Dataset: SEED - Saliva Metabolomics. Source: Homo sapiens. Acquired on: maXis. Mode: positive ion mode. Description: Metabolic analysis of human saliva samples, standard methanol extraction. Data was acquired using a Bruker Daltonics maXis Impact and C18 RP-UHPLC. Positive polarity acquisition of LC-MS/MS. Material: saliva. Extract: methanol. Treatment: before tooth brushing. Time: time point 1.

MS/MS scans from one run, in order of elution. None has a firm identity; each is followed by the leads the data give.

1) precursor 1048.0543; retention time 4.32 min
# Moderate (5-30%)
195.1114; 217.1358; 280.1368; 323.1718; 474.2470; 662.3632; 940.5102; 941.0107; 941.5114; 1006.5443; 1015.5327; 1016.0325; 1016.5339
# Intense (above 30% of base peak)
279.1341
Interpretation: Neutral losses: CH4O to 1016.0325.

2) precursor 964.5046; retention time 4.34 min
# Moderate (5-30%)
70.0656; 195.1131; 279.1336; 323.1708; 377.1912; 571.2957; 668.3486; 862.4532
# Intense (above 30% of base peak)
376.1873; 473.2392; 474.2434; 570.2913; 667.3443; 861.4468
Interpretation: By mass alone: 70.0656 C4H8N+.

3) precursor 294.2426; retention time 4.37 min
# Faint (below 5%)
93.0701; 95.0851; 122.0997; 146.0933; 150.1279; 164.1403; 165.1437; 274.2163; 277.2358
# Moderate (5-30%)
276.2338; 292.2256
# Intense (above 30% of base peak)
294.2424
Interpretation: Composition C18H32NO2+; not identified further.

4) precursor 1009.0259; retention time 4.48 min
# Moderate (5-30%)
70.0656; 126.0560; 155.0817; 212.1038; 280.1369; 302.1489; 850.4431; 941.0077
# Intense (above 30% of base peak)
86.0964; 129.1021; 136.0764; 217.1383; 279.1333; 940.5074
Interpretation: By mass alone: 136.0764 C8H10NO+, 126.0560 C6H8NO2+, 86.0964 C5H12N+, 70.0656 C4H8N+. Commonly read as 136.0764 (tyrosine immonium), 86.0964 (leucine or isoleucine immonium), 70.0656 (proline immonium), though other structures fit.

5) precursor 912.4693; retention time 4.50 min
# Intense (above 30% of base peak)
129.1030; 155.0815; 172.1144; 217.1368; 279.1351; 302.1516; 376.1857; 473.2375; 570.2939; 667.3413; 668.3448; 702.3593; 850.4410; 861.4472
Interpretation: By mass alone: 129.1030 C6H13N2O+.

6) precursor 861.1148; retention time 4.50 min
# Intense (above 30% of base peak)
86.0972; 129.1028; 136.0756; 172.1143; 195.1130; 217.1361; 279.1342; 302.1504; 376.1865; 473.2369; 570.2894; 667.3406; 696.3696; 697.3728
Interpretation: By mass alone: 129.1028 C6H13N2O+, 86.0972 C5H12N+. Commonly read as 86.0972 (leucine or isoleucine immonium), though other structures fit.

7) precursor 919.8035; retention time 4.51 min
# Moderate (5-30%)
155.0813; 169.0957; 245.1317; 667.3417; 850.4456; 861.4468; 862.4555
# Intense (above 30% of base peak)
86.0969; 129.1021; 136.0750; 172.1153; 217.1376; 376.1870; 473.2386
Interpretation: By mass alone: 86.0969 C5H12N+. Commonly read as 86.0969 (leucine or isoleucine immonium), though other structures fit.

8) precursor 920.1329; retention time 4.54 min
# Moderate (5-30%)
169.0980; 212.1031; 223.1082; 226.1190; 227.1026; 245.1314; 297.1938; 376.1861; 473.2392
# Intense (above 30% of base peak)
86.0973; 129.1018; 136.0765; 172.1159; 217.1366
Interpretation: By mass alone: 136.0765 C8H10NO+, 86.0973 C5H12N+. Commonly read as 136.0765 (tyrosine immonium), 86.0973 (leucine or isoleucine immonium), though other structures fit.

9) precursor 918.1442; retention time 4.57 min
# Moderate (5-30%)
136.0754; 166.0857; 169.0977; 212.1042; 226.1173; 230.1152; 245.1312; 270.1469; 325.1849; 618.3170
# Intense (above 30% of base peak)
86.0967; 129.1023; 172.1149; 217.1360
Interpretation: By mass alone: 86.0967 C5H12N+. Commonly read as 86.0967 (leucine or isoleucine immonium), though other structures fit.

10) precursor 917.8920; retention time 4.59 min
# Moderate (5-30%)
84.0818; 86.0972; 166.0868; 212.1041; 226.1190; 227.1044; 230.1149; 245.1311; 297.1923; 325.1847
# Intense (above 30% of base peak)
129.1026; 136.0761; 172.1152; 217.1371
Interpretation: By mass alone: 86.0972 C5H12N+, 84.0818 C5H10N+. Commonly read as 86.0972 (leucine or isoleucine immonium), 84.0818 (lysine or pipecolate immonium), though other structures fit.

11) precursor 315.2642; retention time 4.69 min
# Faint (below 5%)
95.0853
# Moderate (5-30%)
155.1434 [C10H19O+]; 213.2035
# Intense (above 30% of base peak)
212.2008 [C13H26NO+]
Interpretation: [M+H]+ of C17H34N2O3; best candidate, uncertain: 2-[3-(decanoylamino)propyl-dimethylazaniumyl]acetate, CCCCCCCCCC(=O)NCCC[N+](C)(C)CC(=O)[O-].
Structure candidates for C17H34N2O3 [M+H]+, most likely first: 2-[3-(decanoylamino)propyl-dimethylazaniumyl]acetate, CCCCCCCCCC(=O)NCCC[N+](C)(C)CC(=O)[O-] (53%); something else (47%)

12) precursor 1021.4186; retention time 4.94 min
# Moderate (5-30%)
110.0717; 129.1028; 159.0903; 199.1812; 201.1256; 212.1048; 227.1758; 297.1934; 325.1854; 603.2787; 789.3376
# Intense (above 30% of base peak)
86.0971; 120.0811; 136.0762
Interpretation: By mass alone: 136.0762 C8H10NO+, 129.1028 C6H13N2O+, 120.0811 C8H10N+, 86.0971 C5H12N+. Commonly read as 136.0762 (tyrosine immonium), 120.0811 (phenylalanine immonium), 86.0971 (leucine or isoleucine immonium), though other structures fit.

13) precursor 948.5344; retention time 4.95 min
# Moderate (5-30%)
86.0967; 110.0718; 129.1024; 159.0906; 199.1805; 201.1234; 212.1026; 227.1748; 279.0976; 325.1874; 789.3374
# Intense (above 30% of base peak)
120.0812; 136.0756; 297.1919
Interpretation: By mass alone: 120.0812 C8H10N+, 86.0967 C5H12N+. Commonly read as 120.0812 (phenylalanine immonium), 86.0967 (leucine or isoleucine immonium), though other structures fit.

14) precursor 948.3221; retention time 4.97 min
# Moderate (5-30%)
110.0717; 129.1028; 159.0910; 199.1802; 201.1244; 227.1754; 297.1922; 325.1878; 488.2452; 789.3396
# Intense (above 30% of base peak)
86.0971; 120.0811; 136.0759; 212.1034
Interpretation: By mass alone: 129.1028 C6H13N2O+, 120.0811 C8H10N+, 86.0971 C5H12N+. Commonly read as 120.0811 (phenylalanine immonium), 86.0971 (leucine or isoleucine immonium), though other structures fit.

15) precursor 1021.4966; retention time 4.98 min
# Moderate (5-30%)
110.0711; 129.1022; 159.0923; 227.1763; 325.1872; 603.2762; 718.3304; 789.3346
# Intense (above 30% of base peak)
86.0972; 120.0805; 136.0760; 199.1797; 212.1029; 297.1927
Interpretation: By mass alone: 159.0923 C10H11N2+, 120.0805 C8H10N+, 110.0711 C5H8N3+, 86.0972 C5H12N+. Commonly read as 159.0923 (tryptophan immonium), 120.0805 (phenylalanine immonium), 110.0711 (histidine immonium), though other structures fit.
